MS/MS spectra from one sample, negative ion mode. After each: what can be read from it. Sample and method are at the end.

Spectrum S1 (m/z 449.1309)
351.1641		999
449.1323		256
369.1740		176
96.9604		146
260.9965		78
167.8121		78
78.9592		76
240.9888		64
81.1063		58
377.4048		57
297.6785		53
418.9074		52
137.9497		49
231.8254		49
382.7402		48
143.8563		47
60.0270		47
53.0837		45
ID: Ranked ion formulas (unconfirmed): C22H26ClN2O4S- 0.09. Precursor loses SO3 to 369.1740.

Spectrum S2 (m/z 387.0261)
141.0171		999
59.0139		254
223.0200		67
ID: Likely salt cluster ion: C10H15O10Na4-. Estimated probability 0.86.

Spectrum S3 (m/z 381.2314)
381.2319		999 precursor
96.9602		94 HO4S-
152.9958		23
58.9563		20
126.8314		19
ID: C18H37O6S-; most likely C18H38O6S as [M-H]-. No structure assigned. Estimated probability 0.82.

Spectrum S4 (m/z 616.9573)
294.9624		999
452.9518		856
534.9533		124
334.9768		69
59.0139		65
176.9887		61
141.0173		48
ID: Reads as inorganic or metal-containing ion. Estimated probability 0.80.

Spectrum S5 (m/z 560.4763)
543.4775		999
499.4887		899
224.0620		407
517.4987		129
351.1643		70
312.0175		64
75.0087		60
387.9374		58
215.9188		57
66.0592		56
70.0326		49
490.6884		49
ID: Ion formula probably C36H63O4-. The selected precursor is its M+1 isotope peak.

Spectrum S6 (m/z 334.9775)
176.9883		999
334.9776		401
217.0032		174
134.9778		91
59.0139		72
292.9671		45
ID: Ranked ion formulas (unconfirmed): C10H9Cl2N4O3S- 0.24.

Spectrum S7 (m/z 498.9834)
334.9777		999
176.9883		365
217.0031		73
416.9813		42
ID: Reads as inorganic or metal-containing ion. Estimated probability 0.80.

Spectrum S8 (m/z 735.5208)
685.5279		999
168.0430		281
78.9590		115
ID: C39H77ClN2O6P-; most likely C39H77N2O6P as [M+Cl]-. No structure assigned. Class: Sphingolipids. Estimated probability 0.83.

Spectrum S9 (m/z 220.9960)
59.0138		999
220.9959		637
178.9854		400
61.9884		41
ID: Precursor loses C2H2O to 178.9854.

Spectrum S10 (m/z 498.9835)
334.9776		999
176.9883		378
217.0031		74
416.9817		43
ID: Reads as inorganic or metal-containing ion. Estimated probability 0.80.

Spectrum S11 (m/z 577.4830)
577.4836		999 precursor
559.4725		80 C36H63O4-
113.0244		49 C5H5O3-
533.4930		33 C35H65O3-
297.2434		30 C18H33O3-
515.4833		29 C35H63O2-
279.2333		29 C18H31O2-
295.2278		25 C18H31O3-
175.0250		22
135.0454		19 C8H7O2-
444.8169		13
413.2373		11
176.7924		11
85.8870		11
465.1487		10
315.8454		10
349.0085		10
535.8361		10
63.9052		9
ID: C36H65O5-; most likely C36H66O5 as [M-H]-. No structure assigned. Estimated probability 0.81.

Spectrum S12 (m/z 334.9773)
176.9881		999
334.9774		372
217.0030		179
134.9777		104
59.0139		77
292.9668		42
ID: Ranked ion formulas (unconfirmed): C10H9Cl2N4O3S- 0.16; C8H9N4O5P2S- 0.12.

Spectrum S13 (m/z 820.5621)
279.2328		999 C18H31O2-
283.2639		368 C18H35O2-
770.5654		223
281.2491		87 C18H33O2-
61.9883		76
168.0432		40
ID: Tentatively the lipid PC 36:2 (C44H84NO8P, [M+Cl]-). Estimated probability 0.54.

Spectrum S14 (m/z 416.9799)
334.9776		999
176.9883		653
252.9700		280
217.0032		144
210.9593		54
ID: Reads as inorganic or metal-containing ion. Estimated probability 0.80.

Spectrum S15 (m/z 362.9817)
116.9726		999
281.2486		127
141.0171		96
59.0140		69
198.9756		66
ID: Likely salt cluster ion: C8H12O8ClNa4-. Estimated probability 0.97.

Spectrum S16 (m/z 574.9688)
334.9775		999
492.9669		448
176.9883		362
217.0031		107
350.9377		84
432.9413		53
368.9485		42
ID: Reads as inorganic or metal-containing ion. Estimated probability 0.80.

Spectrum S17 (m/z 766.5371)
279.2329		999 C18H31O2-
766.5380		207 precursor
ID: C43H77NO8P-; most likely C43H78NO8P as [M-H]-. No structure assigned. Estimated probability 0.99.
Chance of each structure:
- CCCCCC=CCC=CCCCCCCCC(=O)OCC(COP(=O)(O)OCCN(C)C)OC(=O)CCCCCCCC=CCC=CCCCCC as [M-H]-: 0.20
- CCCCCC=CCC=CCCCCCCCC(=O)OCC(OC(=O)CCCCCCCC=CCC=CCCCCC)OP(=O)(O)OCC[N+](C)(C)C as [M-H]-: 0.04
- other: 0.76

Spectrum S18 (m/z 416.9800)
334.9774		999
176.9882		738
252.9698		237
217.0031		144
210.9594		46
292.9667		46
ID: Reads as inorganic or metal-containing ion. Estimated probability 0.80.

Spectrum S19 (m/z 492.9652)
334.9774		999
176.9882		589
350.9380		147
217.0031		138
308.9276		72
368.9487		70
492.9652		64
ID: Reads as inorganic or metal-containing ion. Estimated probability 0.80.

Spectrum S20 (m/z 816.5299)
279.2330		999 C18H31O2-
766.5381		452
327.2321		45 C22H31O2-
ID: Ion formula probably C44H80ClNO8P-. Estimated probability 0.66.

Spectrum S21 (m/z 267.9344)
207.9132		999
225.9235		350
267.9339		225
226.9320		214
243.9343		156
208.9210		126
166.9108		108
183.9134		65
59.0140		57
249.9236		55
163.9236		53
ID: Precursor loses C2H2O to 225.9235, C2H4O2 to 207.9132.

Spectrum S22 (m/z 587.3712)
587.3716		999 precursor
78.9591		149 O3P-
219.1756		81 C15H23O-
209.0948		44 C8H18O4P-
501.2619		21 C25H42O8P-
293.8677		19
235.1109		17 C10H20O4P-
367.1891		17 C16H32O7P-
451.9675		17
471.8030		16
122.1194		15
561.6714		14
284.3532		14
488.6979		13
64.0377		13
ID: Ion formula probably C31H56O8P-. Estimated probability 0.81.
